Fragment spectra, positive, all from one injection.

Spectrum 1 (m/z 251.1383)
strong (>30%): 135.0436 [C8H7O2+ (piece *C=Cc1ccc(O)c(O)c1)] 163.0384 [C9H7O3+ caffeoyl acylium]
medium (5-30%): 117.0333 [C8H5O+] 145.0278 164.0418
weak (<5%): 89.0391 136.0472
Annotation: Likely Caffeoyl putrescin, NCCCCNC(=O)C=Cc1ccc(O)c(O)c1 (C13H18N2O3, [M+H]+). Eluted at 0.7 min.
Ranked candidates for C13H18N2O3 [M+H]+: Caffeoyl putrescin, NCCCCNC(=O)C=Cc1ccc(O)c(O)c1 (0.88); something else (0.12)

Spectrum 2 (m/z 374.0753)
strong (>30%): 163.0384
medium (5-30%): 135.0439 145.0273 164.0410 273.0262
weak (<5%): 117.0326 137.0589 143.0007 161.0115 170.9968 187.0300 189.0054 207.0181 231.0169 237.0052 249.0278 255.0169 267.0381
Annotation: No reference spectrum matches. Tentative formulas, best first: C13H17N3O8P+ (score 0.41, explains 100%). Eluted at 2.0 min.

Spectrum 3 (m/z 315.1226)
strong (>30%): 98.9749 116.9852 137.0589 [C8H9O2+] 145.0280 [C9H5O2+] 149.0585 [C9H9O2+] 177.0536 [C10H9O3+]
medium (5-30%): 117.0336 [C8H5O+] 119.0494 [C8H7O+] 131.0474 [C9H7O+] 134.9955 146.0303 147.0437 [C9H7O2+] 150.0673 158.9953 177.0060 178.0570 195.0787 [C14H11O+] 223.0734 [C15H11O2+ (C3H8O3 lost)]
Annotation: C18H19O5+; most likely C18H18O5 as [M+H]+. No structure assigned. Eluted at 3.4 min.
Ranked candidates for C18H18O5 [M+H]+: COc1ccc(C=CC(=O)c2ccc(OC)c(OC)c2)cc1O (0.04); COc1cc(C=CC(=O)c2ccc(OC)c(OC)c2)ccc1O (0.04); COc1cc(C=CC(=O)OCCOc2ccccc2)ccc1O (0.03); something else (0.89)

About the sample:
Source given for the study: food metagenome
Acquired on: maXis
Study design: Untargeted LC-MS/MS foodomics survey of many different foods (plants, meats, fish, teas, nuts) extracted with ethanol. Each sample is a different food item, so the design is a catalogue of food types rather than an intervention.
Setting: food
Food type: Eggplant_raw
Material: eggplant
Extract: ethanol
Method: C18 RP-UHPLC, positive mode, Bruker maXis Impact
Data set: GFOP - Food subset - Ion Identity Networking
